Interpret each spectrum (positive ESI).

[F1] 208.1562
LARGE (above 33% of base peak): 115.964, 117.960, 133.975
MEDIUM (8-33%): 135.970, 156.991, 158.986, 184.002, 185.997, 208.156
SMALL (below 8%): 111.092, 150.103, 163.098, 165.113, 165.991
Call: Best ion formula, uncertain: C10H18N5+. This spectrum alone may not be enough to confirm it. Much of the strong signal is not assigned to this ion. Eluted at 7.9 min.

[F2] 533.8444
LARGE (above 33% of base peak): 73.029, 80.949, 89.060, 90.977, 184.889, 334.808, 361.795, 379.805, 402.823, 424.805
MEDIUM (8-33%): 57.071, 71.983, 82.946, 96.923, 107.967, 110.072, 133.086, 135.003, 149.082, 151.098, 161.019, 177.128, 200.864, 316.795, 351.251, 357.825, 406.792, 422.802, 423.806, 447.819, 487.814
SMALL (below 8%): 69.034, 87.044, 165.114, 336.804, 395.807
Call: Reads as inorganic or metal-containing ion. Eluted at 7.9 min.

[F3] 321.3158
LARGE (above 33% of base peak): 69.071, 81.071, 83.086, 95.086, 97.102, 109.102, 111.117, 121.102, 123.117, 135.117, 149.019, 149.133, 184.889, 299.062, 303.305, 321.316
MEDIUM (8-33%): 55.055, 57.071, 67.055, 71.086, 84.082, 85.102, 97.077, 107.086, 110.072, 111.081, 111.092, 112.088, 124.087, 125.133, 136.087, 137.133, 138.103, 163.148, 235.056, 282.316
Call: By mass alone: 163.148 C12H19+, 149.133 C11H17+, 137.133 C10H17+, 135.117 C10H15+, 125.133 C9H17+, 123.117 C9H15+, 121.102 C9H13+, 111.117 C8H15+, 111.092 C6H11N2+, 109.102 C8H13+, 107.086 C8H11+, 97.102 C7H13+, 97.077 C5H9N2+, 95.086 C7H11+, 85.102 C6H13+, 84.082 C5H10N+, 83.086 C6H11+, 81.071 C6H9+, 71.086 C5H11+, 69.071 C5H9+, 67.055 C5H7+, 57.071 C4H9+, 55.055 C4H7+. No confident formula. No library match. Eluted at 7.9 min.

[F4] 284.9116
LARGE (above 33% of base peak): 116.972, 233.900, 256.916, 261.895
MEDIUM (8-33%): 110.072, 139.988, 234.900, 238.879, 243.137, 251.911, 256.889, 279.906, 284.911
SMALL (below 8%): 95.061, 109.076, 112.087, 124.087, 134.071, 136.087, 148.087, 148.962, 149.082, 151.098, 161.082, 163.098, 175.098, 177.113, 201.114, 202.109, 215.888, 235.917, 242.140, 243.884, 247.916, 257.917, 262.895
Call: Reads as inorganic or metal-containing ion. A better scan would help confirm this. Eluted at 7.8 min.

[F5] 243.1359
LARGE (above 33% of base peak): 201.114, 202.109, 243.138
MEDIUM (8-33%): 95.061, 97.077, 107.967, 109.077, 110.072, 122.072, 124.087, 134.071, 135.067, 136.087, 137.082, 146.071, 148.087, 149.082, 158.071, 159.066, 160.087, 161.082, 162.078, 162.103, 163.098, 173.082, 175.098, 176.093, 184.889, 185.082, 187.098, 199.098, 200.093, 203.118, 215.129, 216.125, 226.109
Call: Losses from the precursor: NH3 to 226.109, HCN to 216.125. By mass alone: 162.103 C9H12N3+, 160.087 C9H10N3+, 158.071 C9H8N3+, 148.087 C8H10N3+, 146.071 C8H8N3+, 136.087 C7H10N3+, 134.071 C7H8N3+, 124.087 C6H10N3+, 122.072 C6H8N3+, 109.077 C6H9N2+, 97.077 C5H9N2+, 95.061 C5H7N2+. Ranked ion formulas (unconfirmed): C12H15N6+ 0.48. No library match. Eluted at 7.9 min.

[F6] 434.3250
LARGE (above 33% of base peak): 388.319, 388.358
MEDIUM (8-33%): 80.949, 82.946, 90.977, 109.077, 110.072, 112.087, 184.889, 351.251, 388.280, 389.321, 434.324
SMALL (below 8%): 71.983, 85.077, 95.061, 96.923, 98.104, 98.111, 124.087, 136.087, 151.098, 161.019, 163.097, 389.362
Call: By mass alone: 136.087 C7H10N3+, 124.087 C6H10N3+, 112.087 C5H10N3+, 109.077 C6H9N2+, 85.077 C4H9N2+. No confident formula. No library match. Eluted at 7.9 min.

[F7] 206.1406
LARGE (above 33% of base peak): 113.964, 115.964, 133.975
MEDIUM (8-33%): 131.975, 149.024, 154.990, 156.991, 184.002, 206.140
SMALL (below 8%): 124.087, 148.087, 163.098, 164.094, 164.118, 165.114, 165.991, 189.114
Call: Best ion formula, uncertain: C10H16N5+. This spectrum alone may not be enough to confirm it. Much of the strong signal is not assigned to this ion. Eluted at 8.0 min.

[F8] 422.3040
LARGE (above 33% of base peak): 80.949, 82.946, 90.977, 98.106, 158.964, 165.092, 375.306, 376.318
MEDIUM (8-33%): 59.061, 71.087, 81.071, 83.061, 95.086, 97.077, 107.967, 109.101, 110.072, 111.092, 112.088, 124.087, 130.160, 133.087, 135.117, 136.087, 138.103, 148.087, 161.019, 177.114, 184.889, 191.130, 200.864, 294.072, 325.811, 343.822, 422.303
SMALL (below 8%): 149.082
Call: Best ion formula, uncertain: C23H45KNO3+. Another ion of the same compound would help confirm this. Much of the strong signal is not assigned to this ion. Eluted at 8.0 min.

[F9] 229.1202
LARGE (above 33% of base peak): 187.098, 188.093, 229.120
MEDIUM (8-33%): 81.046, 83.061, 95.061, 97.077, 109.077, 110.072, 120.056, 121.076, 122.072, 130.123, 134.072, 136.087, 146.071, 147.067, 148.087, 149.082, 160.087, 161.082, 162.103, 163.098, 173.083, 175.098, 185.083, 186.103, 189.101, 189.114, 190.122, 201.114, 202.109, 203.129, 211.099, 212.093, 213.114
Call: Best ion formula, uncertain: C11H13N6+. This spectrum alone may not be enough to confirm it. Eluted at 7.9 min.
Fragment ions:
- 81.046 C4H5N2+
- 83.061 C4H7N2+
- 95.061 C5H7N2+
- 97.077 C5H9N2+
- 109.077 C6H9N2+
- 110.072 C5H8N3+
- 120.056 C6H6N3+
- 121.076 C7H9N2+
- 122.072 C6H8N3+
- 134.072 C7H8N3+ loss of C4H5N3
- 136.087 C7H10N3+ loss of C4H3N3
- 146.071 C8H8N3+ loss of C3H5N3
- 147.067 C7H7N4+ loss of C4H6N2
- 148.087 C8H10N3+ loss of C3H3N3
- 149.082 C7H9N4+ loss of C4H4N2
- 160.087 C9H10N3+ loss of C2H3N3
- 161.082 C8H9N4+ loss of C3H4N2
- 162.103 C9H12N3+ loss of C2HN3
- 163.098 C8H11N4+ loss of C3H2N2
- 173.083 C9H9N4+ loss of C2H4N2
- 175.098 C9H11N4+ loss of C2H2N2
- 185.083 C10H9N4+ loss of CH4N2
- 187.098 C10H11N4+ loss of CH2N2
- 189.114 C10H13N4+ loss of CN2
- 202.109 C10H12N5+ loss of HCN
- 212.093 C11H10N5+ loss of NH3
- 229.120 C11H13N6+ precursor

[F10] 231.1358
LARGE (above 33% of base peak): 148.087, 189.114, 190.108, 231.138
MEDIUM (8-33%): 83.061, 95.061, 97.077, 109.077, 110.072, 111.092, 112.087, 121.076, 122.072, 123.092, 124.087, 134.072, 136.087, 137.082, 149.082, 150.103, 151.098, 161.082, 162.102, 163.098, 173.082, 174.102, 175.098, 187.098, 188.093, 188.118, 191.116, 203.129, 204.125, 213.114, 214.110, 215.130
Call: Losses from the precursor: NH3 to 214.110, HCN to 204.125. Ranked ion formulas (unconfirmed): C11H15N6+ 0.61. Under C11H15N6+: peaks explained: 214.110 C11H12N5+, 204.125 C10H14N5+, 190.108 C9H12N5+, 189.114 C10H13N4+, 188.093 C9H10N5+, 187.098 C10H11N4+, 175.098 C9H11N4+, 174.102 C10H12N3+, 173.082 C9H9N4+, 163.098 C8H11N4+, 162.102 C9H12N3+, 161.082 C8H9N4+, 151.098 C7H11N4+, 150.103 C8H12N3+, 149.082 C7H9N4+, 148.087 C8H10N3+, 137.082 C6H9N4+, 136.087 C7H10N3+, 134.072 C7H8N3+, 124.087 C6H10N3+, 123.092 C7H11N2+, 122.072 C6H8N3+, 121.076 C7H9N2+, 112.087 C5H10N3+, 111.092 C6H11N2+, 110.072 C5H8N3+, 109.077 C6H9N2+, 97.077 C5H9N2+, 95.061 C5H7N2+, 83.061 C4H7N2+. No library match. Eluted at 7.9 min.

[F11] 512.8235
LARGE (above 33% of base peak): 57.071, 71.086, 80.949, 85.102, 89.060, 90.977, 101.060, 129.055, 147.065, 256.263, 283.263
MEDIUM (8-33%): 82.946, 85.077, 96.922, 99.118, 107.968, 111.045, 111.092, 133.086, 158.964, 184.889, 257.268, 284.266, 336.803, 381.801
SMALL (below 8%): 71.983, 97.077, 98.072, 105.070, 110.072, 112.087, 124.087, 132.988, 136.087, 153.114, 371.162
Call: By mass alone: 153.114 C7H13N4+, 136.087 C7H10N3+, 124.087 C6H10N3+, 112.087 C5H10N3+, 111.092 C6H11N2+, 111.045 C6H7O2+, 105.070 C8H9+, 101.060 C5H9O2+, 99.118 C7H15+, 97.077 C5H9N2+, 89.060 C4H9O2+, 85.102 C6H13+, 85.077 C4H9N2+, 71.086 C5H11+, 57.071 C4H9+. Possible markers: 89.060 (polyethylene glycol unit). No confident formula. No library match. Eluted at 7.9 min.

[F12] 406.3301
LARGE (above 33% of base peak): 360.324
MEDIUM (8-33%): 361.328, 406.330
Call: Best ion formula, uncertain: C23H45NNaO3+. A better scan would help confirm this. Eluted at 7.9 min.
Structure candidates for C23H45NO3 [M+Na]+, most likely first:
- 0.21 Serinolamide A, CCCCCCCCCCCCCC=CCCC(=O)N(C)C(CO)COC
- 0.03 11-(dodecanoylamino)undecanoic acid, CCCCCCCCCCCC(=O)NCCCCCCCCCCC(=O)O
- 0.76 other
Fragment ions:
- 360.324 C22H43NNaO+ loss of CH2O2
- 406.330 C23H45NNaO3+ precursor

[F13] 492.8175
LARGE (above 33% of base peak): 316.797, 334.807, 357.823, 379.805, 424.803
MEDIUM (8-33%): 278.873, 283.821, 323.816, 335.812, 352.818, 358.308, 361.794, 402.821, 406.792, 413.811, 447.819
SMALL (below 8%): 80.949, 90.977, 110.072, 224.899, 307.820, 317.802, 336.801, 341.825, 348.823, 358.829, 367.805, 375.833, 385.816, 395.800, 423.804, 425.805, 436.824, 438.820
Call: Reads as inorganic or metal-containing ion. Eluted at 7.9 min.

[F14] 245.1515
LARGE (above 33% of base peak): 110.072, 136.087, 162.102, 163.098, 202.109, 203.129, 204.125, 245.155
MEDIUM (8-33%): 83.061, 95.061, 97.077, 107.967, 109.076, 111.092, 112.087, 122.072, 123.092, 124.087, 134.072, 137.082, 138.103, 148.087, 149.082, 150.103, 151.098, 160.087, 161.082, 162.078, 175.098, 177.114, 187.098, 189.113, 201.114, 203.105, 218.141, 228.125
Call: Losses from the precursor: NH3 to 228.125, HCN to 218.141, C3H6 to 203.105. Ranked ion formulas (unconfirmed): C12H17N6+ 0.55. Under C12H17N6+: assigned ions: 228.125 C12H14N5+, 218.141 C11H16N5+, 204.125 C10H14N5+, 203.129 C11H15N4+, 203.105 C9H11N6+, 202.109 C10H12N5+, 201.114 C11H13N4+, 189.113 C10H13N4+, 187.098 C10H11N4+, 175.098 C9H11N4+, 163.098 C8H11N4+, 162.102 C9H12N3+, 162.078 C7H8N5+, 161.082 C8H9N4+, 160.087 C9H10N3+, 151.098 C7H11N4+, 150.103 C8H12N3+, 149.082 C7H9N4+, 148.087 C8H10N3+, 138.103 C7H12N3+, 137.082 C6H9N4+, 136.087 C7H10N3+, 134.072 C7H8N3+, 124.087 C6H10N3+, 123.092 C7H11N2+, 122.072 C6H8N3+, 112.087 C5H10N3+, 111.092 C6H11N2+, 110.072 C5H8N3+, 109.076 C6H9N2+, 97.077 C5H9N2+, 95.061 C5H7N2+, 83.061 C4H7N2+. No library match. Eluted at 7.9 min.

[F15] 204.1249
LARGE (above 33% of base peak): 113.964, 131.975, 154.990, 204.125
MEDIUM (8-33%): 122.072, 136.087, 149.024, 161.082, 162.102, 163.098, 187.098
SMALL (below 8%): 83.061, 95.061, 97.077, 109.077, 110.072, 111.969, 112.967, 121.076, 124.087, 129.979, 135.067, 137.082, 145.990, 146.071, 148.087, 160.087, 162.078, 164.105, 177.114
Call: Best ion formula, uncertain: C10H14N5+. This spectrum alone may not be enough to confirm it. Much of the strong signal is not assigned to this ion. Eluted at 8.0 min.

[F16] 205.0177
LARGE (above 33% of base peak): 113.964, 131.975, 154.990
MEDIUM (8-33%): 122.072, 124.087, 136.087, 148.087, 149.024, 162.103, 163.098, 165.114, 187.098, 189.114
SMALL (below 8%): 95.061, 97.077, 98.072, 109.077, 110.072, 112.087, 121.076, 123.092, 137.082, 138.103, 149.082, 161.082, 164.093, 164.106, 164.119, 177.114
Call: Reads as iron adduct ion (FeC7H9N4+). Eluted at 7.9 min.

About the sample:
Sample origin: Mus musculus
Mass spectrometer: Q Exactive Plus
Study design: Neuro-2a cells were exposed to the neonicotinoids imidacloprid and acetamiprid at two doses, alongside untreated controls. Non-targeted lipidomics and metabolomics were used to assess changes in cellular profiles.
Run details: treatment: acetamiprid; material: cells; strain: Neuro-2a
Study: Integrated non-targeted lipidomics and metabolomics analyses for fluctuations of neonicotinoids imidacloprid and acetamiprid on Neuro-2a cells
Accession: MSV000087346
